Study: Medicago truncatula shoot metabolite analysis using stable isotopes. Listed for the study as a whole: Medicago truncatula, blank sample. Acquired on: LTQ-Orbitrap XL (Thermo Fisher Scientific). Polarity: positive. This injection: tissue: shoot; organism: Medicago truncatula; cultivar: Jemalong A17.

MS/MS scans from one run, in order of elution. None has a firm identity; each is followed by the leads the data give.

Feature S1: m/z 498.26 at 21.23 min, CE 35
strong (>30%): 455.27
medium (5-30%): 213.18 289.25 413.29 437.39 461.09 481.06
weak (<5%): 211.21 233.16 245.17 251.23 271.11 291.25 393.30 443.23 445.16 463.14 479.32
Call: Best ion formula, uncertain: C25H37N3NaO6+. This spectrum alone may not be enough to confirm it.

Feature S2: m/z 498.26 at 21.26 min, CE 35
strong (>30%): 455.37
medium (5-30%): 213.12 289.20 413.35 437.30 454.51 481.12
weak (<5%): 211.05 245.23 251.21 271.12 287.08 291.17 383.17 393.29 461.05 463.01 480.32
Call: Best ion formula, uncertain: C25H37N3NaO6+. This spectrum alone may not be enough to confirm it.

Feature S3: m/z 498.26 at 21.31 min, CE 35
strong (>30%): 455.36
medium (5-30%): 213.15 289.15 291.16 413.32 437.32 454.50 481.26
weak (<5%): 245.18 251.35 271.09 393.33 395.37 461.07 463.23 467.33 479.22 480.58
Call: Best ion formula, uncertain: C25H37N3NaO6+. This spectrum alone may not be enough to confirm it.

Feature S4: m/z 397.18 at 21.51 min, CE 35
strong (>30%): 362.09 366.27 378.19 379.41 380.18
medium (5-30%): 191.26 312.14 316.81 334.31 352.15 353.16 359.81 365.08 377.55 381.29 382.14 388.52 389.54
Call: Best ion formula, uncertain: C18H30NaO8+. This spectrum alone may not be enough to confirm it.

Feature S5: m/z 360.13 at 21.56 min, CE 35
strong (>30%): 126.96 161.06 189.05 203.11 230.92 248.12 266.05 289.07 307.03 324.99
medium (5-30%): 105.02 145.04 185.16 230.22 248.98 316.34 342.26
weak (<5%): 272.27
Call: Best ion formula, uncertain: C15H22NO9+. This spectrum alone may not be enough to confirm it.

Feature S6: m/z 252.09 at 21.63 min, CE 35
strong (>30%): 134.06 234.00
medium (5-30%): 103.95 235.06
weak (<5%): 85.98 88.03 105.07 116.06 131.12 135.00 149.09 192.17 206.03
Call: Best ion formula, uncertain: C12H14NO5+. This spectrum alone may not be enough to confirm it.

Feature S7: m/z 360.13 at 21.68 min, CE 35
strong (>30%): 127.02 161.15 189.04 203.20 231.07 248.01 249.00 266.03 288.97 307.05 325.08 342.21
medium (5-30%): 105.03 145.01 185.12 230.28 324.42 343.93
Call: Best ion formula, uncertain: C15H22NO9+. This spectrum alone may not be enough to confirm it.

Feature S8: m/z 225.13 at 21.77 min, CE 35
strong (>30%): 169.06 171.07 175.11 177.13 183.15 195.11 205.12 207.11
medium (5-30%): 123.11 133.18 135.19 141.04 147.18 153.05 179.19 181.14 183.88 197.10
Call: Best ion formula, uncertain: C16H17O+. This spectrum alone may not be enough to confirm it.

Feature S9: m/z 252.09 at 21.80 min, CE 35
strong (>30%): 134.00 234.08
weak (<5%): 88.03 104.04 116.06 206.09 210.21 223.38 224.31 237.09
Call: Best ion formula, uncertain: C12H14NO5+. This spectrum alone may not be enough to confirm it.

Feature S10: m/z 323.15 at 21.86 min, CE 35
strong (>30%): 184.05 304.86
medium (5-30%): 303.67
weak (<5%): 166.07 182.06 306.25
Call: Best ion formula, uncertain: C17H23O6+. This spectrum alone may not be enough to confirm it.

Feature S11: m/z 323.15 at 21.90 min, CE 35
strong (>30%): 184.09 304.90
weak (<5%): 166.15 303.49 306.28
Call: Best ion formula, uncertain: C17H23O6+. This spectrum alone may not be enough to confirm it.

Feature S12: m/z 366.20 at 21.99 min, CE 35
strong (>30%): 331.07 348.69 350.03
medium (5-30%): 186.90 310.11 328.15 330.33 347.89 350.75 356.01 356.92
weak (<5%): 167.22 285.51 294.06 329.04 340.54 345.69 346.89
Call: Best ion formula, uncertain: C18H28N3O5+. This spectrum alone may not be enough to confirm it.

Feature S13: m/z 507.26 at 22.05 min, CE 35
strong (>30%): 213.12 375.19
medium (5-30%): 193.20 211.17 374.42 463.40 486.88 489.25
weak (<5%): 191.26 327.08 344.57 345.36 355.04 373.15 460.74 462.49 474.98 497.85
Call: Best ion formula, uncertain: C27H39O9+. This spectrum alone may not be enough to confirm it.

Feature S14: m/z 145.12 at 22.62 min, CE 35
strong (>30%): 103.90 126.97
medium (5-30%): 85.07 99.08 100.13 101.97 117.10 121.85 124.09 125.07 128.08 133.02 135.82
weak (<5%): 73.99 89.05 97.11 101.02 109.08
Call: Best ion formula, uncertain: C8H17O2+. This spectrum alone may not be enough to confirm it.

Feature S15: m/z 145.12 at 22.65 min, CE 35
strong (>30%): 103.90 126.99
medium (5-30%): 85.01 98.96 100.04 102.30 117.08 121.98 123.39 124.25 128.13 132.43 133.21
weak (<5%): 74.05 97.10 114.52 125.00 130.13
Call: Best ion formula, uncertain: C8H17O2+. This spectrum alone may not be enough to confirm it.
